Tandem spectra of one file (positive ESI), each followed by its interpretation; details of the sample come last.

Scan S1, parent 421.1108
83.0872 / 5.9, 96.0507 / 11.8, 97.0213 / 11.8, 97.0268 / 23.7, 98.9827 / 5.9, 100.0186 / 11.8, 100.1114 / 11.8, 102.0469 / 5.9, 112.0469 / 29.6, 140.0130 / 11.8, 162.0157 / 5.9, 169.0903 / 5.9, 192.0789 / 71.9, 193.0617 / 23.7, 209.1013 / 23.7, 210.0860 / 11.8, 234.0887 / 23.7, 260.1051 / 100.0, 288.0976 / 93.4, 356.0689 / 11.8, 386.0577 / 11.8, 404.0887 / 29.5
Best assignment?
By mass alone: 100.1114 C6H14N+. Formula candidates: C19H18N4NaO6+ 0.08. Observed at 485 s.

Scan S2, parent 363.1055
70.0645 / 50.0 <C4H8N+>, 129.0958 / 25.0, 135.0497 / 25.0, 136.0608 / 25.0 <C4H10NO4+>, 151.0849 / 25.0 <C8H11N2O+>, 151.0953 / 100.0 <C6H15O4+>, 202.0959 / 25.0, 223.1138 / 25.0, 230.0900 / 25.0, 247.0981 / 25.0, 310.0754 / 25.0 <C10H16NO10+ (C3H3N lost)>, 346.0721 / 25.0
Best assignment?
Ion formula probably C13H19N2O10+. Another ion of the same compound would help confirm this. Estimated probability 0.65. Observed at 485 s.

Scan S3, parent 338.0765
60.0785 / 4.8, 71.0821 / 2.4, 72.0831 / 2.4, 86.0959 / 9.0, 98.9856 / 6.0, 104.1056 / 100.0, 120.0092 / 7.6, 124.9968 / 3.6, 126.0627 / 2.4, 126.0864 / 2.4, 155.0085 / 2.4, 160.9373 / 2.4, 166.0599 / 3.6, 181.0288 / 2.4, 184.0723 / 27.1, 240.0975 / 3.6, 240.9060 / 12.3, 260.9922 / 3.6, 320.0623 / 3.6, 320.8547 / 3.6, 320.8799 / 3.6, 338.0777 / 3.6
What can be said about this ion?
By mass alone: 104.1056 C5H14NO+, 86.0959 C5H12N+. The spectrum may be mixed. Observed at 486 s.

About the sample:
Species: Homo sapiens
Mass spectrometer: ABI Sciex 6600 TripleTOF
This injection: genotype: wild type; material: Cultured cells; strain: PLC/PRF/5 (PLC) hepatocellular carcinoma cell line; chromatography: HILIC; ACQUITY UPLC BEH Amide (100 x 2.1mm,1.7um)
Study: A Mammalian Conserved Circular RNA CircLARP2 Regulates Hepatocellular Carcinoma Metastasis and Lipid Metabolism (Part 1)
